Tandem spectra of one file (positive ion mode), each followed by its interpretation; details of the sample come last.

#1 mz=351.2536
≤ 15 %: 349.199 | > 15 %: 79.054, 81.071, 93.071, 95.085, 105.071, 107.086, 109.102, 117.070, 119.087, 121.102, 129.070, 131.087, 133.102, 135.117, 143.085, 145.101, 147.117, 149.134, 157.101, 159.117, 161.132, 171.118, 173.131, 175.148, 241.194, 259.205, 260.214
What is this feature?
Likely formula C21H34O4 ([M+H]+, ion C21H35O4+). Estimated probability 0.92. Retention time: 5.3 min.
Peak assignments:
260.214 C18H28O+•
171.118 C13H15+
161.132 C12H17+
159.117 C12H15+
157.101 C12H13+
149.134 C11H17+
147.117 C11H15+
145.101 C11H13+
143.085 C11H11+
135.117 C10H15+
133.102 C10H13+
129.070 C10H9+
121.102 C9H13+
119.087 C9H11+
117.070 C9H9+
109.102 C8H13+
107.086 C8H11+
105.071 C8H9+
95.085 C7H11+
81.071 C6H9+
79.054 C6H7+

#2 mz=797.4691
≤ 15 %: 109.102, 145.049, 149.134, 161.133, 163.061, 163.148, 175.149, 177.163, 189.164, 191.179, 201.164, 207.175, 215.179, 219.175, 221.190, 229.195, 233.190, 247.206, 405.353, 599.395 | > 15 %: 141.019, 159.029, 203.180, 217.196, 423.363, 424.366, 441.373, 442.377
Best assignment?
[M+H]+ of C42H68O14; a weak lead is Soyasaponin III, CC1(C)CC(O)C2(C)CCC3(C)C(=CCC4C5(C)CCC(OC6OC(C(=O)O)C(O)C(O)C6OC6OC(CO)C(O)C(O)C6O)C(C)(CO)C5CCC43C)C2C1 or something close to it. Estimated probability 0.69. Retention time: 5.4 min.
Chance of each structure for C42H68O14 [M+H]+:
Soyasaponin III, CC1(C)CC(O)C2(C)CCC3(C)C(=CCC4C5(C)CCC(OC6OC(C(=O)O)C(O)C(O)C6OC6OC(CO)C(O)C(O)C6O)C(C)(CO)C5CCC43C)C2C1 0.69
CC1(C)CC2C3=CCC4C5(C)CCC(OC6OC(C(=O)O)C(O)C(O)C6OC6OC(CO)C(O)C(O)C6O)C(C)(CO)C5CCC4(C)C3(C)CCC2(C)CC1O 0.07
other 0.24
Peak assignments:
599.395 C36H55O7+
441.373 C30H49O2+
423.363 C30H47O+
405.353 C30H45+
247.206 C17H27O+
233.190 C16H25O+
219.175 C15H23O+
217.196 C16H25+
215.179 C16H23+
207.175 C14H23O+
203.180 C15H23+
201.164 C15H21+
191.179 C14H23+
189.164 C14H21+
175.149 C13H19+
163.148 C12H19+
163.061 C6H11O5+
161.133 C12H17+
159.029 C6H7O5+
149.134 C11H17+
145.049 C6H9O4+
141.019 C6H5O4+
109.102 C8H13+

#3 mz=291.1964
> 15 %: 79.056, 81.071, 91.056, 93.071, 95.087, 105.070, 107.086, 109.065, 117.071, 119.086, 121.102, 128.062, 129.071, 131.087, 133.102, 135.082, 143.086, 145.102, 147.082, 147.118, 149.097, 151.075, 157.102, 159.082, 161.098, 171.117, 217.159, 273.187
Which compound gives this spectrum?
The ion is C18H27O3+. Estimated probability 1.00. Retention time: 5.1 min.
Chance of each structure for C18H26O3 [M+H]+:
CCC=CC=C1C(=O)C=CC1CCCCCCCC(=O)O 0.22
other 0.78
Peak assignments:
273.187 C18H25O2+
217.159 C15H21O+
171.117 C13H15+
157.102 C12H13+
151.075 C9H11O2+
149.097 C10H13O+
147.118 C11H15+
147.082 C10H11O+
145.102 C11H13+
143.086 C11H11+
135.082 C9H11O+
133.102 C10H13+
131.087 C10H11+
129.071 C10H9+
121.102 C9H13+
119.086 C9H11+
117.071 C9H9+
109.065 C7H9O+
107.086 C8H11+
105.070 C8H9+
93.071 C7H9+
79.056 C6H7+

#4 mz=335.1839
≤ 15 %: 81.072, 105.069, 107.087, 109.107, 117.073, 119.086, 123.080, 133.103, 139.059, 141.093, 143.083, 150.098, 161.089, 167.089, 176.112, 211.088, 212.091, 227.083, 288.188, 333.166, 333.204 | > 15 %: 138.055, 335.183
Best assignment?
Ion formula probably C17H28NaO5+. Retention time: 5.3 min.

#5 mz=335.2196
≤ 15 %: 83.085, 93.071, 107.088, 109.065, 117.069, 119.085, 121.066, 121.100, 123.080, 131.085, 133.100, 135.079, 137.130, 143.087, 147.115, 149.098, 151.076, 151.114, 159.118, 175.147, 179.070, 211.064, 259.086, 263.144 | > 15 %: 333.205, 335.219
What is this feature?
Ion formula probably C18H32NaO4+. Retention time: 5.5 min.

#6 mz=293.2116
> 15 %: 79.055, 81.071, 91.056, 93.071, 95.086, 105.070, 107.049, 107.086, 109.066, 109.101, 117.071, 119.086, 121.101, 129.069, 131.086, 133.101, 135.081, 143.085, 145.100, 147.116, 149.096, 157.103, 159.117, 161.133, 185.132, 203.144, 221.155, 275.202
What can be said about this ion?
Likely formula C18H28O3 ([M+H]+, ion C18H29O3+). Estimated probability 0.76. Retention time: 5.5 min.
Peak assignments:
275.202 C18H27O2+
221.155 C14H21O2+
203.144 C14H19O+
161.133 C12H17+
159.117 C12H15+
157.103 C12H13+
147.116 C11H15+
143.085 C11H11+
135.081 C9H11O+
133.101 C10H13+
131.086 C10H11+
121.101 C9H13+
119.086 C9H11+
109.101 C8H13+
109.066 C7H9O+
107.086 C8H11+
105.070 C8H9+
95.086 C7H11+
93.071 C7H9+
91.056 C7H7+
81.071 C6H9+
79.055 C6H7+

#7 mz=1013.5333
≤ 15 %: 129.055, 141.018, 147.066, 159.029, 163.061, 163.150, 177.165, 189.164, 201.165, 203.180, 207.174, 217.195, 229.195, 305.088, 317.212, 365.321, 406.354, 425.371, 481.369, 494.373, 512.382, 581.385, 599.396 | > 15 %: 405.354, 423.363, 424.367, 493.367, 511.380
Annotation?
Likely formula C51H80O20 ([M+H]+, ion C51H81O20+). Estimated probability 0.80. Retention time: 5.4 min.
Chance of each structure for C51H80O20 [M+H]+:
CC1OC(OC2C(OC3C(OC4CCC5(C)C(CCC6(C)C5CC=C5C7CC(C)(C)CC(OC=CC(=O)O)C7(C)CCC56C)C4(C)CO)OC(C(=O)O)C(O)C3O)OC(CO)C(O)C2O)C(O)C(O)C1O 0.45
other 0.55
Peak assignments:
599.396 C36H55O7+
581.385 C36H53O6+
511.380 C33H51O4+
481.369 C32H49O3+
423.363 C30H47O+
405.354 C30H45+
365.321 C27H41+
317.212 C20H29O3+
305.088 C12H17O9+
229.195 C17H25+
217.195 C16H25+
207.174 C14H23O+
203.180 C15H23+
201.165 C15H21+
189.164 C14H21+
177.165 C13H21+
159.029 C6H7O5+
147.066 C6H11O4+
141.018 C6H5O4+
129.055 C6H9O3+

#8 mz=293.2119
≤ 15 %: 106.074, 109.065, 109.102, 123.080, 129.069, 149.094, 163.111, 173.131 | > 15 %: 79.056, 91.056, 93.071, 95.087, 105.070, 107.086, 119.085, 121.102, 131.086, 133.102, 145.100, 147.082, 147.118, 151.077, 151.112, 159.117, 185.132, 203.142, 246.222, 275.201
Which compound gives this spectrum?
Likely formula C18H28O3 ([M+H]+, ion C18H29O3+). Estimated probability 0.75. Retention time: 5.0 min.
Peak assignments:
275.201 C18H27O2+
163.111 C11H15O+
159.117 C12H15+
151.112 C10H15O+
151.077 C9H11O2+
147.118 C11H15+
133.102 C10H13+
131.086 C10H11+
123.080 C8H11O+
121.102 C9H13+
109.102 C8H13+
109.065 C7H9O+
107.086 C8H11+
105.070 C8H9+
95.087 C7H11+
93.071 C7H9+
91.056 C7H7+

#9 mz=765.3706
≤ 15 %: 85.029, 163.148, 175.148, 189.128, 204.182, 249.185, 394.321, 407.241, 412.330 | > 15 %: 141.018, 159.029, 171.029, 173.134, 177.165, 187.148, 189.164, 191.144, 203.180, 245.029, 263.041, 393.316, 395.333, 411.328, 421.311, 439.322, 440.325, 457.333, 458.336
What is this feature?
By mass alone: 163.148 C12H19+, 159.029 C6H7O5+. Retention time: 5.2 min.

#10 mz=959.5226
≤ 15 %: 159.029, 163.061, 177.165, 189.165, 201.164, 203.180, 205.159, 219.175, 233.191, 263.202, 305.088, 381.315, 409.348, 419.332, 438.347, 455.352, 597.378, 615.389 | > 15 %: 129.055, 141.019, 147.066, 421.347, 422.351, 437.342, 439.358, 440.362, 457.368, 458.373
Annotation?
[M+H]+ of C48H78O19; a weak lead is CC1OC(OC2C(OC3C(OC4CCC5(C)C(CCC6(C)C5CC=C5C7CC(C)(CO)CC(O)C7(C)CCC56C)C4(C)CO)OC(C(=O)O)C(O)C3O)OC(CO)C(O)C2O)C(O)C(O)C1O or something close to it. Estimated probability 0.52. Retention time: 4.8 min.
Chance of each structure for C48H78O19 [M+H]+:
CC1OC(OC2C(OC3C(OC4CCC5(C)C(CCC6(C)C5CC=C5C7CC(C)(CO)CC(O)C7(C)CCC56C)C4(C)CO)OC(C(=O)O)C(O)C3O)OC(CO)C(O)C2O)C(O)C(O)C1O 0.26
soyasaponin A3, CC1OC(OC2C(OC3C(OC4CCC5(C)C(CCC6(C)C5CC=C5C7CC(C)(C)C(O)C(O)C7(C)CCC56C)C4(C)CO)OC(C(=O)O)C(O)C3O)OC(CO)C(O)C2O)C(O)C(O)C1O 0.11
CC1OC(OC2C(OC3C(OC4CCC5(C)C(CCC6(C)C5CC=C5C7CC(C)(CO)C(C)C(O)C7(C)CCC56C)C4CO)OC(C(=O)O)C(O)C3O)OC(CO)C(O)C2O)C(O)C(O)C1O 0.05
other 0.58
Peak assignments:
615.389 C36H55O8+
457.368 C30H49O3+
455.352 C30H47O3+
439.358 C30H47O2+
437.342 C30H45O2+
421.347 C30H45O+
419.332 C30H43O+
409.348 C29H45O+
305.088 C12H17O9+
263.202 C17H27O2+
233.191 C16H25O+
219.175 C15H23O+
205.159 C14H21O+
203.180 C15H23+
201.164 C15H21+
189.165 C14H21+
177.165 C13H21+
163.061 C6H11O5+
159.029 C6H7O5+
147.066 C6H11O4+
141.019 C6H5O4+
129.055 C6H9O3+

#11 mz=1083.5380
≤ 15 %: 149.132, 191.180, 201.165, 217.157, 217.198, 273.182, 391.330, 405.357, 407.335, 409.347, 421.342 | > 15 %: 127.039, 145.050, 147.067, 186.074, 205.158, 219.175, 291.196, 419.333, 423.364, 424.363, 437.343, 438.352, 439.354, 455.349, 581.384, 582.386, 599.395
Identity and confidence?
Ion formula probably C54H83O22+. Estimated probability 0.56. Retention time: 5.1 min.
Chance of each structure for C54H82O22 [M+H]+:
CC1=C(O)C(=O)CC(OC2CC(C)(C)CC3C4=CCC5C6(C)CCC(OC7OC(C(=O)O)C(O)C(O)C7OC7OC(CO)C(O)C(O)C7OC7OC(C)C(O)C(O)C7O)C(C)(CO)C6CCC5(C)C4(C)CCC23C=O)O1 0.08
AzIII, CC1=C(O)C(=O)CC(OC2CC(C)(C)CC3C4=CCC5C6(C)CCC(OC7OC(C(=O)O)C(O)C(O)C7OC7OC(C(=O)O)C(O)C(O)C7OC7OC(C)C(O)C(O)C7O)C(C)(CO)C6CCC5(C)C4(C)CCC23C)O1 0.08
other 0.84
Peak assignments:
599.395 C36H55O7+
438.352 C30H46O2+•
437.343 C30H45O2+
423.364 C30H47O+
419.333 C30H43O+
409.347 C29H45O+
291.196 C18H27O3+
219.175 C15H23O+
201.165 C15H21+
191.180 C14H23+
149.132 C11H17+
145.050 C6H9O4+
127.039 C6H7O3+

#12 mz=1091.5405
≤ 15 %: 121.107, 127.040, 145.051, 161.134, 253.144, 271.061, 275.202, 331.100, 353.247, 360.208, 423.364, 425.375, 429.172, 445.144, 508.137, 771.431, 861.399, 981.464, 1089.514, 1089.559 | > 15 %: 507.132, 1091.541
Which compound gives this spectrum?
[M+Na]+ of C54H84O21; probably Soyasaponin bg, CC1=C(O)C(=O)CC(OC2CC(C)(C)CC3C4=CCC5C6(C)CCC(OC7OC(C(=O)O)C(O)C(O)C7OC7OC(CO)C(O)C(O)C7OC7OC(C)C(O)C(O)C7O)C(C)(CO)C6CCC5(C)C4(C)CCC23C)O1 or a near isomer. Estimated probability 0.71. Retention time: 5.7 min.
Chance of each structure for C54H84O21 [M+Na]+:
Soyasaponin bg, CC1=C(O)C(=O)CC(OC2CC(C)(C)CC3C4=CCC5C6(C)CCC(OC7OC(C(=O)O)C(O)C(O)C7OC7OC(CO)C(O)C(O)C7OC7OC(C)C(O)C(O)C7O)C(C)(CO)C6CCC5(C)C4(C)CCC23C)O1 0.71
other 0.29
Peak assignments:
1091.541 precursor
429.172 C27H25O5+
423.364 C30H47O+
360.208 C23H29NaO2+•
353.247 C22H34NaO2+
331.100 C12H20NaO9+
275.202 C18H27O2+
271.061 C15H11O5+
253.144 C14H21O4+
161.134 C12H17+
145.051 C6H9O4+
127.040 C6H7O3+

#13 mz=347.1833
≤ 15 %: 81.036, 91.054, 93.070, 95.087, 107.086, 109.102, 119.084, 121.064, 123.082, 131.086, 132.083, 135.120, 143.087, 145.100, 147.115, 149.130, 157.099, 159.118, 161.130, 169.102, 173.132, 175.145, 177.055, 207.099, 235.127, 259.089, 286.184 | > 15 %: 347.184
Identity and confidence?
Likely formula C18H28O5 ([M+Na]+, ion C18H28NaO5+). Estimated probability 0.83. Retention time: 5.1 min.
Peak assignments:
347.184 precursor
207.099 C10H16NaO3+
177.055 C10H9O3+
169.102 C13H13+
159.118 C12H15+
143.087 C11H11+
131.086 C10H11+
123.082 C8H11O+
121.064 C6H10NaO+
109.102 C8H13+
107.086 C8H11+
93.070 C7H9+
91.054 C7H7+

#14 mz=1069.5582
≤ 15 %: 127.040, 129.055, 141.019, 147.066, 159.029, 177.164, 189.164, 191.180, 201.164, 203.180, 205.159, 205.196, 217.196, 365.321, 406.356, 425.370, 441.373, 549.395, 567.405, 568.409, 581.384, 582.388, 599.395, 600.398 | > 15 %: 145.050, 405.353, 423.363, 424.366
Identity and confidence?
[M+H]+ of C54H84O21; probably Soyasaponin bg, CC1=C(O)C(=O)CC(OC2CC(C)(C)CC3C4=CCC5C6(C)CCC(OC7OC(C(=O)O)C(O)C(O)C7OC7OC(CO)C(O)C(O)C7OC7OC(C)C(O)C(O)C7O)C(C)(CO)C6CCC5(C)C4(C)CCC23C)O1 or a near isomer. Estimated probability 0.72. Retention time: 5.6 min.
Chance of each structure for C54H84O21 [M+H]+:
Soyasaponin bg, CC1=C(O)C(=O)CC(OC2CC(C)(C)CC3C4=CCC5C6(C)CCC(OC7OC(C(=O)O)C(O)C(O)C7OC7OC(CO)C(O)C(O)C7OC7OC(C)C(O)C(O)C7O)C(C)(CO)C6CCC5(C)C4(C)CCC23C)O1 0.72
other 0.28
Peak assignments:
599.395 C36H55O7+
441.373 C30H49O2+
423.363 C30H47O+
405.353 C30H45+
365.321 C27H41+
217.196 C16H25+
205.159 C14H21O+
203.180 C15H23+
201.164 C15H21+
189.164 C14H21+
177.164 C13H21+
147.066 C6H11O4+
145.050 C6H9O4+
141.019 C6H5O4+
127.040 C6H7O3+

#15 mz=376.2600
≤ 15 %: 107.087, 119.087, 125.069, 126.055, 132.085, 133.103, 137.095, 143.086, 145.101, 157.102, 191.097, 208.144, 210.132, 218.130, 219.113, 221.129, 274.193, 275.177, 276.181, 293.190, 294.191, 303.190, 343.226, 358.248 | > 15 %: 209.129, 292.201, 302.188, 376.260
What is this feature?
Likely CC(C)(C)C(=O)Nc1cc(NC(=O)C(C)(C)C)cc(NC(=O)C(C)(C)C)c1 (C21H33N3O3, [M+H]+). Class: Benzene and substituted derivatives. Estimated probability 0.70. Retention time: 5.6 min.
Chance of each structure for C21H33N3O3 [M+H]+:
CC(C)(C)C(=O)Nc1cc(NC(=O)C(C)(C)C)cc(NC(=O)C(C)(C)C)c1 0.70
other 0.30
Peak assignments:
376.260 precursor
302.188 C17H24N3O2+
293.190 C19H23N3+•
275.177 C16H23N2O2+ (piece *c1cc(NC(=O)C(C)(C)C)cc(NC(=O)C(C)(C)C)c1)
274.193 C16H24N3O+
218.130 C12H16N3O+
209.129 C11H17N2O2+
208.144 C11H18N3O+
126.055 C6H8NO2+
119.087 C9H11+
107.087 C8H11+

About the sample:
Species named by the depositors: Rhinoceros
Instrument: maXis
Preparation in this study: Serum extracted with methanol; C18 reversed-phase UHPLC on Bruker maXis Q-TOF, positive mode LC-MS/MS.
Data set: SD Zoo - Rhino serum - 2020
